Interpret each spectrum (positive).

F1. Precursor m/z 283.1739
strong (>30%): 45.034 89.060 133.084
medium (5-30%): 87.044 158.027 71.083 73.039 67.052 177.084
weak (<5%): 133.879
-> Best ion formula, uncertain: C12H27O7+. This spectrum alone may not be enough to confirm it. Estimated probability 0.66.
Possible structures for C12H26O7 [M+H]+ (probability): Hexaethylene glycol, OCCOCCOCCOCCOCCOCCO 46%; COCCOCCOCCOCCOCCOCO 8%; not listed 46%
Peaks: 45.034: C2H5O+; 87.044: C4H7O2+; 89.060: C4H9O2+

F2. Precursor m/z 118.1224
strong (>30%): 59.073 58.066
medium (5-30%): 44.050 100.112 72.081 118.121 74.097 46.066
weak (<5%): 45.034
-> [M+H]+ of C6H15NO, probably N,N-Diethylethanolamine, CCN(CC)CCO. Class: Organonitrogen compounds. Estimated probability 0.80.
Possible structures for C6H15NO [M+H]+ (probability): N,N-Diethylethanolamine, CCN(CC)CCO 80%; not listed 20%
Peaks: 44.050: C2H6N+ (C4H10O lost); 46.066: C2H8N+ (C4H8O lost); 58.066: C3H8N+ (C3H8O lost); 72.081: C4H10N+ (C2H6O lost); 74.097: C4H12N+ (C2H4O lost); 100.112: C6H14N+ (H2O lost); 118.121: C6H16NO+ (precursor)

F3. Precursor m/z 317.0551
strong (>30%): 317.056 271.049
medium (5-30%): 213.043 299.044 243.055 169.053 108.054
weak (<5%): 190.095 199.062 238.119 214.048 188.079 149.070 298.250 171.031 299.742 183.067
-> Losses from the precursor: H2O to 299.044, C2H2O3 to 243.055. Candidate ion formulas, none certain: C10H13N4O6S+ (71% of fragment height). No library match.

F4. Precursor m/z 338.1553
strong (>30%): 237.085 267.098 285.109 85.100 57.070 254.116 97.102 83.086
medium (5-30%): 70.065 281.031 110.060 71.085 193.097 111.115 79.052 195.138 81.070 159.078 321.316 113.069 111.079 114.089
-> Ion C12H24N3O8+, likely [M+H]+ of C12H23N3O8; structure open. Estimated probability 0.76.
Possible structures for C12H23N3O8 [M+H]+ (probability): NC(=O)NCCCC(NCC(=O)C(O)C(O)C(O)CO)C(=O)O (in silico) 11%; NC(=O)NCCCC(NCC1(O)OC(CO)C(O)C1O)C(=O)O (in silico) 3%; not listed 86%
Peaks: 57.070: C4H9+; 70.065: C4H8N+; 71.085: C5H11+; 81.070: C6H9+; 83.086: C6H11+; 85.100: C6H13+; 110.060: C6H8NO+; 159.078: C9H9N3+•; 193.097: C10H13N2O2+; 237.085: C11H13N2O4+; 267.098: C12H15N2O5+ (H9NO3 lost); 285.109: C12H17N2O6+ (2 H2O + NH3 lost)

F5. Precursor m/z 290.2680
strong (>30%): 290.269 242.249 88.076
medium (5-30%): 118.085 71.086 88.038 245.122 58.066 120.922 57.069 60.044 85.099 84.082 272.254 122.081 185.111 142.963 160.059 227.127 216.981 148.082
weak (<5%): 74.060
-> Ion C16H36NO3+, likely [M+H]+ of C16H35NO3; structure open.

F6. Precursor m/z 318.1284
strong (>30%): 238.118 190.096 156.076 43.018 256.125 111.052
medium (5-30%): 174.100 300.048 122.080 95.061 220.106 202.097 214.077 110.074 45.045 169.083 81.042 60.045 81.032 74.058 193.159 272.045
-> Best ion formula, uncertain: C12H20N3O7+. This spectrum alone may not be enough to confirm it. Estimated probability 0.63.
Possible structures for C12H19N3O7 [M+H]+ (probability): N-(1-Deoxy-1-fructosyl)histidine, O=C(O)C(Cc1c[nH]cn1)NCC1(O)OC(CO)C(O)C1O 12%; <small>D</small>-Fructose-<small>L</small>-histidine, O=C(O)C(Cc1cnc[nH]1)NCC(=O)C(O)C(O)C(O)CO 11%; not listed 77%
Peaks: 43.018: C2H3O+; 60.045: C2H6NO+; 81.032: C3H3N3+•; 122.080: C4H12NO3+; 156.076: C6H10N3O2+; 169.083: C7H11N3O2+•; 202.097: C11H12N3O+; 238.118: C11H16N3O3+ (CH4O4 lost)

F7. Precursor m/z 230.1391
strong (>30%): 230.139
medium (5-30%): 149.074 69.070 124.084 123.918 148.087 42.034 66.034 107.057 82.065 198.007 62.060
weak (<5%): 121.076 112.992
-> Best ion formula, uncertain: C12H16N5+. This spectrum alone may not be enough to confirm it.

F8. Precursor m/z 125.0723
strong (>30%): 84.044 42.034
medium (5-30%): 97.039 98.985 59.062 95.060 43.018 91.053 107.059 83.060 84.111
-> Best ion formula, uncertain: C6H9N2O+. Estimated probability 0.75.
Peaks: 42.034: C2H4N+ (C4H5NO lost); 43.018: C2H3O+ (C4H6N2 lost); 83.060: C4H7N2+ (C2H2O lost); 84.044: C4H6NO+ (C2H3N lost); 95.060: C5H7N2+ (CH2O lost); 97.039: C4H5N2O+ (C2H4 lost)

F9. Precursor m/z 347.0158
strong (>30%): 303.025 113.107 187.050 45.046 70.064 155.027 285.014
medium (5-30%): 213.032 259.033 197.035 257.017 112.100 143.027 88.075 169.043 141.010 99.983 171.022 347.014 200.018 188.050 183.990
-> Losses from the precursor: CO2 to 303.025. Low-mass fragments fit 113.107 C6H13N2+, 88.075 C4H10NO+, 70.064 C4H8N+. Formula: undetermined. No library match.

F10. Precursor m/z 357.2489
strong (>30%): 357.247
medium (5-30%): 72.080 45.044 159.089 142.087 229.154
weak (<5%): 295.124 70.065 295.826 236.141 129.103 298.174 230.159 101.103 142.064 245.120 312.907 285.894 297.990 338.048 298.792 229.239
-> Low-mass fragments fit 142.087 C7H12NO2+, 72.080 C4H10N+, 70.065 C4H8N+. Candidate ion formulas, none certain: C17H33N4O4+ (47% of fragment height). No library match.

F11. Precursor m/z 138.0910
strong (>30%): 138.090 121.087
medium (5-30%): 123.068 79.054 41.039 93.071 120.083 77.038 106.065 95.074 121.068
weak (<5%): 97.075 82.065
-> Best ion formula, uncertain: C8H12NO+. This spectrum alone may not be enough to confirm it.

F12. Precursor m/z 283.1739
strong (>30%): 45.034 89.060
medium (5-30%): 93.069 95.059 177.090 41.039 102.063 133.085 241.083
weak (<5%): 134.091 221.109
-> [M+H]+ of C12H26O7; best candidate, uncertain: Hexaethylene glycol, OCCOCCOCCOCCOCCOCCO. This spectrum alone may not be enough to confirm it. Estimated probability 0.51.
Possible structures for C12H26O7 [M+H]+ (probability): Hexaethylene glycol, OCCOCCOCCOCCOCCOCCO 51%; not listed 49%
Peaks: 41.039: C3H5+; 45.034: C2H5O+; 89.060: C4H9O2+

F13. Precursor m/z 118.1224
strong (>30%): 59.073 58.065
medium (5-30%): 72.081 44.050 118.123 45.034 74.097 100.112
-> [M+H]+ of C6H15NO, probably N,N-Diethylethanolamine, CCN(CC)CCO. Class: Organonitrogen compounds. Estimated probability 0.80.
Possible structures for C6H15NO [M+H]+ (probability): N,N-Diethylethanolamine, CCN(CC)CCO 80%; not listed 20%
Peaks: 44.050: C2H6N+ (C4H10O lost); 45.034: C2H5O+ (C4H11N lost); 58.065: C3H8N+ (C3H8O lost); 72.081: C4H10N+ (C2H6O lost); 74.097: C4H12N+ (C2H4O lost); 100.112: C6H14N+ (H2O lost); 118.123: C6H16NO+ (precursor)

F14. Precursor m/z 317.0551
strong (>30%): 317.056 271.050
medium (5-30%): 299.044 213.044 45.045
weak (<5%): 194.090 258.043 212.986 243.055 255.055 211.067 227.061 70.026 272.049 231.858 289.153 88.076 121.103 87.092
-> Losses from the precursor: H2O to 299.044, CH2O2 to 271.050. Candidate ion formulas, none certain: C10H13N4O6S+ (76% of fragment height). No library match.

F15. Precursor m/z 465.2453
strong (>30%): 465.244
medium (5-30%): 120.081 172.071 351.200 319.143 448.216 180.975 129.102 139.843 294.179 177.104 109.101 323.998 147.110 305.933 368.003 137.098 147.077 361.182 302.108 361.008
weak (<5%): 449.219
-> Best ion formula, uncertain: C21H33N6O6+. Estimated probability 0.59.
Peaks: 109.101: C8H13+; 120.081: C8H10N+; 129.102: C6H13N2O+; 147.077: C5H11N2O3+; 172.071: C6H10N3O3+; 302.108: C10H16N5O6+; 361.182: C13H25N6O6+; 448.216: C21H30N5O6+ (NH3 lost); 465.244: C21H33N6O6+ (precursor)

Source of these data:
Species: Homo sapiens
Mass spectrometer: 6545 Q-TOF LC/MS
Dataset: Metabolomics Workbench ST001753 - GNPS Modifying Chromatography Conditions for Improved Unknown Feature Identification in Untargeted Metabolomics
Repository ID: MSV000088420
